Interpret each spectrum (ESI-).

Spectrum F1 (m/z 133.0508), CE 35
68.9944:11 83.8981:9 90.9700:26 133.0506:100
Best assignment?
Best ion formula, uncertain: C5H9O4-. Observed at 18.6 min.

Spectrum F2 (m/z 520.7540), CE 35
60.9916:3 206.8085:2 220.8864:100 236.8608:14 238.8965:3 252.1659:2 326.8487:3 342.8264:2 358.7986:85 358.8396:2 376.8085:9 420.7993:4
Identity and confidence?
Reads as inorganic or metal-containing ion. Observed at 18.9 min.

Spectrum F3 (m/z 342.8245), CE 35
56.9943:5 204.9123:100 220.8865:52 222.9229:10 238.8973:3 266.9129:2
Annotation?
Reads as inorganic or metal-containing ion. Observed at 18.7 min.

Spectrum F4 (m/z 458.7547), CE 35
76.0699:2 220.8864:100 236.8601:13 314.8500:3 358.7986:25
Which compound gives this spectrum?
Reads as inorganic or metal-containing ion. Observed at 18.8 min.

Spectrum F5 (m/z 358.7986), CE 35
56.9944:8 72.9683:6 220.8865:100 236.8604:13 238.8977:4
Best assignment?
Reads as inorganic or metal-containing ion. Observed at 18.8 min.

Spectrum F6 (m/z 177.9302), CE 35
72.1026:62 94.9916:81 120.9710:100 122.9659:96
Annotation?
Reads as inorganic or metal-containing ion. A better scan would help confirm this. Observed at 18.8 min.

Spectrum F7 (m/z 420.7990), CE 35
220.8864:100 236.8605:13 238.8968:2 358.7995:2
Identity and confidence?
Reads as inorganic or metal-containing ion. Observed at 18.8 min.

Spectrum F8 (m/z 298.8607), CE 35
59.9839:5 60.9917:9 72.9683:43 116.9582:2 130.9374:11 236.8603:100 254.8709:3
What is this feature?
Reads as inorganic or metal-containing ion. Observed at 18.8 min.

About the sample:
Organism: Mus musculus
Instrument: Thermo Q Exactive Orbitrap
Study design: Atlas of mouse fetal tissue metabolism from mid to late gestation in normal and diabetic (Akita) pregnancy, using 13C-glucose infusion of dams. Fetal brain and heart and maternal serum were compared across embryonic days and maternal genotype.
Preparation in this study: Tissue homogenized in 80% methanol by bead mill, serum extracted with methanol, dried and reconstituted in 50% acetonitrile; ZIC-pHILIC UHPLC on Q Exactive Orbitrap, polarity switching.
Material: fetal brain
Treatment: 13C-glucose infusion of dam for 3 hours
Genotype: wild type dam
Health: normal pregnancy (euglycemic)
Time: embryonic day 15
Title: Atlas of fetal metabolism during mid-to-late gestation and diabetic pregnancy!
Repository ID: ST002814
